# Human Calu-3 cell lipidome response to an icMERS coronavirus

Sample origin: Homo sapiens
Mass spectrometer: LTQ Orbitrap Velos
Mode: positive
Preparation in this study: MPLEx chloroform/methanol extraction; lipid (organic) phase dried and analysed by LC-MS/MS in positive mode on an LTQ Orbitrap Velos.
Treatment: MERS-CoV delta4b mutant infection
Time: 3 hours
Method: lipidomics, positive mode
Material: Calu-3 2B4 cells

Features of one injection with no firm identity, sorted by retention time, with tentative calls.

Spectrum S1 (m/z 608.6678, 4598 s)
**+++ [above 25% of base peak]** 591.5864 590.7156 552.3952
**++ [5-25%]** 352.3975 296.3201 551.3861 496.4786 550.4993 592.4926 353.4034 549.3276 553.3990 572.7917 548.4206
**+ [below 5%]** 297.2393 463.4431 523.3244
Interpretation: Best ion formula, uncertain: C41H86NO+. A better scan would help confirm this.

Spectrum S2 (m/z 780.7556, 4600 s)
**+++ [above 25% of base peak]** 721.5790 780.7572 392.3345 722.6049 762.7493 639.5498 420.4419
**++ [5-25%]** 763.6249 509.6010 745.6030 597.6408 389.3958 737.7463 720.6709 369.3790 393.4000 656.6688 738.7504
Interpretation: Best ion formula, uncertain: C53H98NO2+. Much of the strong signal is not assigned to this ion.

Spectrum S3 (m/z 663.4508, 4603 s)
**+++ [above 25% of base peak]** 495.2650 [C30H40O4P+ loss of C12H24] 551.3273 [C34H48O4P+ loss of C8H16]
**++ [5-25%]** 607.3898 [C38H56O4P+ loss of C4H8] 439.2025 [C26H32O4P+]
**+ [below 5%]** 663.4534 [C42H64O4P+ precursor]
Interpretation: [M+H]+ of C42H63O4P; best candidate, uncertain: Tris(2,4-di-tert-butylphenyl)phosphate, CC(C)(C)c1ccc(OP(=O)(Oc2ccc(C(C)(C)C)cc2C(C)(C)C)Oc2ccc(C(C)(C)C)cc2C(C)(C)C)c(C(C)(C)C)c1. Confidence 0.54.
Structure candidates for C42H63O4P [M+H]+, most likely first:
- Tris(2,4-di-tert-butylphenyl)phosphate, CC(C)(C)c1ccc(OP(=O)(Oc2ccc(C(C)(C)C)cc2C(C)(C)C)Oc2ccc(C(C)(C)C)cc2C(C)(C)C)c(C(C)(C)C)c1: 54%
- tris(3,5-ditert-butylphenyl) phosphate, CC(C)(C)c1cc(OP(=O)(Oc2cc(C(C)(C)C)cc(C(C)(C)C)c2)Oc2cc(C(C)(C)C)cc(C(C)(C)C)c2)cc(C(C)(C)C)c1: 4%
- something else: 42%
